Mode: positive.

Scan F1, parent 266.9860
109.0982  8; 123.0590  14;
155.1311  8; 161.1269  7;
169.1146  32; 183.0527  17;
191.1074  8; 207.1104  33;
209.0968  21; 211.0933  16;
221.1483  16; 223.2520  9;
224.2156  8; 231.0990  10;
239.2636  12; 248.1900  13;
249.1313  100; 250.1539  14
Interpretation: Reads as inorganic or metal-containing ion. A better scan would help confirm this. Retention time: 5035 s.

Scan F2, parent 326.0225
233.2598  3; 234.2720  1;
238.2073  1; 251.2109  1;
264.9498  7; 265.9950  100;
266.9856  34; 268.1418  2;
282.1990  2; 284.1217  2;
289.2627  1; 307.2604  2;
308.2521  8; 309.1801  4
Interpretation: Reads as inorganic or metal-containing ion. A better scan would help confirm this. Retention time: 5043 s.

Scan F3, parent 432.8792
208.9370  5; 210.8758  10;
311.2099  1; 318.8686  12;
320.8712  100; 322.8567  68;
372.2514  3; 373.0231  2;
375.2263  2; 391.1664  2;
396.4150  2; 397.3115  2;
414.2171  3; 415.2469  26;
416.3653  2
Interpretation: Reads as inorganic or metal-containing ion. Retention time: 5055 s.

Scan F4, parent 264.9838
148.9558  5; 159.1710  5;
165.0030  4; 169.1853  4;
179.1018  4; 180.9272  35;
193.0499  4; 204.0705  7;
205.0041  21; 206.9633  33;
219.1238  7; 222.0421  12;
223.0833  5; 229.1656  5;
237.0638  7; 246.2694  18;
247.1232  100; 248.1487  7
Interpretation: Reads as inorganic or metal-containing ion. A better scan would help confirm this. Retention time: 5058 s.

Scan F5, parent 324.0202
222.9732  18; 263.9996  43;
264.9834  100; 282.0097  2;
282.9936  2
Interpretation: Reads as inorganic or metal-containing ion. A better scan would help confirm this. Retention time: 5058 s.

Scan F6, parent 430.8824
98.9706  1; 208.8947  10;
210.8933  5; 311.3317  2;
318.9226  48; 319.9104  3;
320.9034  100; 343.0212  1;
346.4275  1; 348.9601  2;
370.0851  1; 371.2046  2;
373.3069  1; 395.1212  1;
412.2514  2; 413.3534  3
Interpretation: Reads as inorganic or metal-containing ion. A better scan would help confirm this. Retention time: 5063 s.

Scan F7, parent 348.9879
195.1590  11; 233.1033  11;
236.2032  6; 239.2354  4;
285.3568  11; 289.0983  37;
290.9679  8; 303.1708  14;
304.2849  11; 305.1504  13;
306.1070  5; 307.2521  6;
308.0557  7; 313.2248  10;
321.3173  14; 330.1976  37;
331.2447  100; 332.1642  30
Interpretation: Reads as inorganic or metal-containing ion. A better scan would help confirm this. Retention time: 5070 s.

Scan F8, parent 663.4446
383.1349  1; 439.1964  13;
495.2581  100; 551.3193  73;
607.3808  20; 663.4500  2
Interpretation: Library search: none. Ranked ion formulas (unconfirmed): C38H63O9+ (score 0.22, explains 100%). Precursor loses C4H8 to 607.3808. Retention time: 5082 s.

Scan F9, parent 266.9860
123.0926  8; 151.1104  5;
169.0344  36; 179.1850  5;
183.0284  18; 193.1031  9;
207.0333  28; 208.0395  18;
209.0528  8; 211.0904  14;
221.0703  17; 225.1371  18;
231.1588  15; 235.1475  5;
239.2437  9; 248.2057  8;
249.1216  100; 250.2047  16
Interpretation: Reads as inorganic or metal-containing ion. A better scan would help confirm this. Retention time: 5096 s.

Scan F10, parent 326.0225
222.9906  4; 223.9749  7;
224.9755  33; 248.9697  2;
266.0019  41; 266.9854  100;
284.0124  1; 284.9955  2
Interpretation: Reads as inorganic or metal-containing ion. Retention time: 5105 s.

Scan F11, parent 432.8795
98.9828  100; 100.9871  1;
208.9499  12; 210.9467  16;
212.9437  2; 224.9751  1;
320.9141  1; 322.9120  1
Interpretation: Reads as inorganic or metal-containing ion. Retention time: 5115 s.

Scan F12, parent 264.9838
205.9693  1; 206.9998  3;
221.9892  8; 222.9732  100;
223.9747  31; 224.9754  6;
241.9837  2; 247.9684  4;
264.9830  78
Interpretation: Reads as inorganic or metal-containing ion. Retention time: 5119 s.

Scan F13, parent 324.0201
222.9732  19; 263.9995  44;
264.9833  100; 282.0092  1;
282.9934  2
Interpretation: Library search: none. Ranked ion formulas (unconfirmed): C9H10NO12+ (score 0.74, explains 100%); C10H14NO7S2+ (score 0.11, explains 100%). Top candidate: [M+H]+ of C9H9NO12. Assuming C9H10NO12+: fragment formulas: 264.9833 C7H5O11+, 263.9995 C7H6NO10+, 222.9732 C5H3O10+. Precursor loses C2H4O2 to 263.9995. Retention time: 5120 s.

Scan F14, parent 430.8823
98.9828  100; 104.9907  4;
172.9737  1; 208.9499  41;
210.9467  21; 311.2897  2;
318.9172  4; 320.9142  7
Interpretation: Reads as inorganic or metal-containing ion. Retention time: 5124 s.

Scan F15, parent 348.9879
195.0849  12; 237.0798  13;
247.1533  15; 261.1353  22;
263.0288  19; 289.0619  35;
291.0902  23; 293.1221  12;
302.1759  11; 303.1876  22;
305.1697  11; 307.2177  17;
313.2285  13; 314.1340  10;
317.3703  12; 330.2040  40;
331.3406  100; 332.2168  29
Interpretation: Reads as inorganic or metal-containing ion. A better scan would help confirm this. Retention time: 5131 s.

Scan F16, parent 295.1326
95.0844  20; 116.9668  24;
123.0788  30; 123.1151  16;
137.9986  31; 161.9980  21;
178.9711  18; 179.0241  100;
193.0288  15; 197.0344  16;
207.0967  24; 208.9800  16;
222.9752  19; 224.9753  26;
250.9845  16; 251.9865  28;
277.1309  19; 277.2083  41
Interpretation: Tentative composition C19H19O3+. A better scan would help confirm this. Retention time: 5153 s.

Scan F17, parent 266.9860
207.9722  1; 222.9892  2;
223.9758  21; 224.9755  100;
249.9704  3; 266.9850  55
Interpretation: Reads as inorganic or metal-containing ion. Retention time: 5157 s.

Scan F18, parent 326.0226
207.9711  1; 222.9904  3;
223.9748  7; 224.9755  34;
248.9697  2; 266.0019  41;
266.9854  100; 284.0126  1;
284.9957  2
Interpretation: Reads as inorganic or metal-containing ion. Retention time: 5167 s.

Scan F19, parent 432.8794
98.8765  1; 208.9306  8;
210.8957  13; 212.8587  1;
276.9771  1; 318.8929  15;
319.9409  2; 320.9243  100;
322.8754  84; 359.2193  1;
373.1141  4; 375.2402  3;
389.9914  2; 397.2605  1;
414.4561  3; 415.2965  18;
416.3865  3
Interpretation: Reads as inorganic or metal-containing ion. Retention time: 5177 s.

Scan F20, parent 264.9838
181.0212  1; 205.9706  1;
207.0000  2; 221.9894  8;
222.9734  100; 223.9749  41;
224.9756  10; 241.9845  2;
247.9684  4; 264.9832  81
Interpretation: Reads as inorganic or metal-containing ion. Retention time: 5182 s.

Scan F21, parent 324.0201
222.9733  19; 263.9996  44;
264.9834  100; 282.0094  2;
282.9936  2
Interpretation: Reads as inorganic or metal-containing ion. A better scan would help confirm this. Retention time: 5184 s.

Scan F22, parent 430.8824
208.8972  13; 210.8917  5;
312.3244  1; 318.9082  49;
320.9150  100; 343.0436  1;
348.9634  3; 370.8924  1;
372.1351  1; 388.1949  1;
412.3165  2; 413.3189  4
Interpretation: Reads as inorganic or metal-containing ion. Retention time: 5187 s.

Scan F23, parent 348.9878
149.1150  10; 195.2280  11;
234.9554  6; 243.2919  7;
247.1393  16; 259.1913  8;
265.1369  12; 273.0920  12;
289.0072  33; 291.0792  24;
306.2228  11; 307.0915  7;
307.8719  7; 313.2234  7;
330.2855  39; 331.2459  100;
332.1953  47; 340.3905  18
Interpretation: Reads as inorganic or metal-containing ion. A better scan would help confirm this. Retention time: 5193 s.

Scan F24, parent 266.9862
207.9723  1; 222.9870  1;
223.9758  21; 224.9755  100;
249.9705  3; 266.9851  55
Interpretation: Reads as inorganic or metal-containing ion. Retention time: 5220 s.

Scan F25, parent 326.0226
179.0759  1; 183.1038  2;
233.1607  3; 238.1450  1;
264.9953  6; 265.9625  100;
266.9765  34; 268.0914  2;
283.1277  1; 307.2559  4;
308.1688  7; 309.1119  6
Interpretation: Reads as inorganic or metal-containing ion. Retention time: 5230 s.

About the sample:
Source: Homo sapiens
Mass spectrometer: LTQ Orbitrap Velos
Preparation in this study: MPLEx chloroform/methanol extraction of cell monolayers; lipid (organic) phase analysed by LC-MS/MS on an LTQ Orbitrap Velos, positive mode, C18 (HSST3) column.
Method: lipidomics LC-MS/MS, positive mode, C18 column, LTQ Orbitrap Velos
Strain: Calu-3
Extract: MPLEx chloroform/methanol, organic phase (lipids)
Time: 48 h
Material: cultured lung cells, lipid extract
Treatment: pandemic H1N1 influenza virus (Cal04)
Data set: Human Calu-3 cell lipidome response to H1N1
